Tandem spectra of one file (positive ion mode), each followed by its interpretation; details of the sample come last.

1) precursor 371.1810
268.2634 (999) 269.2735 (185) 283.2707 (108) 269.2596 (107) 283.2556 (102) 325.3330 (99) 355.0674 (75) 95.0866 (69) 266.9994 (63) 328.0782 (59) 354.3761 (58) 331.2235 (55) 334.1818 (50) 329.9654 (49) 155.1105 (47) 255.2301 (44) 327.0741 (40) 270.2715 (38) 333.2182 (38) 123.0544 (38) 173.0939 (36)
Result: Likely siloxane background ion. This scan alone may not settle the call. tR 8.5 min.

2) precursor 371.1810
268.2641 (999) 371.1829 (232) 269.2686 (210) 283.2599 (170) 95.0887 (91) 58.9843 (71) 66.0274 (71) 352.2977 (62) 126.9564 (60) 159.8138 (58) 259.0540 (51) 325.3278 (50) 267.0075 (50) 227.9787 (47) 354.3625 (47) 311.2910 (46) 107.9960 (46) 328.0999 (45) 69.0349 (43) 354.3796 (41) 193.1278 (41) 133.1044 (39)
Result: Likely siloxane background ion. This scan alone may not settle the call. tR 8.5 min.

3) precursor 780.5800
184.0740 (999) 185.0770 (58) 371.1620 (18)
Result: Ion formula probably C43H84NNaO7P+. This ion alone may not settle the call. tR 8.5 min.

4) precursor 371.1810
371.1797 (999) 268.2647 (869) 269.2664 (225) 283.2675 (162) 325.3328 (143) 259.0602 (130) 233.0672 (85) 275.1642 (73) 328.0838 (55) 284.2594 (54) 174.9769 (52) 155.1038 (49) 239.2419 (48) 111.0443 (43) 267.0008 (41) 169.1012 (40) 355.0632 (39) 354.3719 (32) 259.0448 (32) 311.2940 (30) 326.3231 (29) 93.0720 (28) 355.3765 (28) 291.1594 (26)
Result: Likely siloxane background ion. This scan alone may not settle the call. tR 8.6 min.

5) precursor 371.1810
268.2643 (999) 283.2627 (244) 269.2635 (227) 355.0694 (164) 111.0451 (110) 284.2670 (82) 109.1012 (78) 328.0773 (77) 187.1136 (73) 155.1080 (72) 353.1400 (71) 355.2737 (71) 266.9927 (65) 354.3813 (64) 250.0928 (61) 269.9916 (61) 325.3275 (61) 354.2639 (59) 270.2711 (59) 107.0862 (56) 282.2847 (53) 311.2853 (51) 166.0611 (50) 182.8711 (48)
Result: Likely siloxane background ion. This scan alone may not settle the call. tR 8.6 min.

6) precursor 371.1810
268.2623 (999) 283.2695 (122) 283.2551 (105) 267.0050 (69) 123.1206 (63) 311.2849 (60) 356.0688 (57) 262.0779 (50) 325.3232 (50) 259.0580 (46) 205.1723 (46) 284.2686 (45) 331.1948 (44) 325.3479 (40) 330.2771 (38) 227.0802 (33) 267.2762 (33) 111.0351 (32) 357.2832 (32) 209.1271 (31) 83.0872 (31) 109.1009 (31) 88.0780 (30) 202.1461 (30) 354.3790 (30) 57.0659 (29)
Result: Likely siloxane background ion. This scan alone may not settle the call. tR 8.6 min.

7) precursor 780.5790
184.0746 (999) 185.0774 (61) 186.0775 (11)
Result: Ion formula probably C45H81NO7P+. tR 8.7 min.

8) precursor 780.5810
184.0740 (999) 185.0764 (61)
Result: Ion formula probably C43H84NNaO7P+. This ion alone may not settle the call. tR 8.7 min.

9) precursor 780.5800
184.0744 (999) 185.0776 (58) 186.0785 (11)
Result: Ion formula probably C43H84NNaO7P+. This ion alone may not settle the call. tR 8.7 min.

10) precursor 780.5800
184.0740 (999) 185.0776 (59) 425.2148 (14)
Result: Ion formula probably C43H84NNaO7P+. This ion alone may not settle the call. tR 8.8 min.

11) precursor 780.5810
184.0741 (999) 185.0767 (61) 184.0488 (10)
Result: Ion formula probably C43H84NNaO7P+. This ion alone may not settle the call. tR 8.8 min.

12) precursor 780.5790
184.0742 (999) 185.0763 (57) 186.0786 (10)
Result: Ion formula probably C45H81NO7P+. tR 8.8 min.

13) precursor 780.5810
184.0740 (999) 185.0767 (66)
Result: Ion formula probably C43H84NNaO7P+. This ion alone may not settle the call. tR 8.8 min.

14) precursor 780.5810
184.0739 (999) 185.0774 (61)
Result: Ion formula probably C43H84NNaO7P+. This ion alone may not settle the call. tR 8.9 min.

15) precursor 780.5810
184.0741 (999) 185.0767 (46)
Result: Ion formula probably C43H84NNaO7P+. This ion alone may not settle the call. tR 8.9 min.

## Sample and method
Organism or sample type: Camellia sinensis
Material: green tea
Study: Interlaboratory Comparison of Untargeted Mass Spectrometry Data Uncovers Underlying Causes for Variability
Accession: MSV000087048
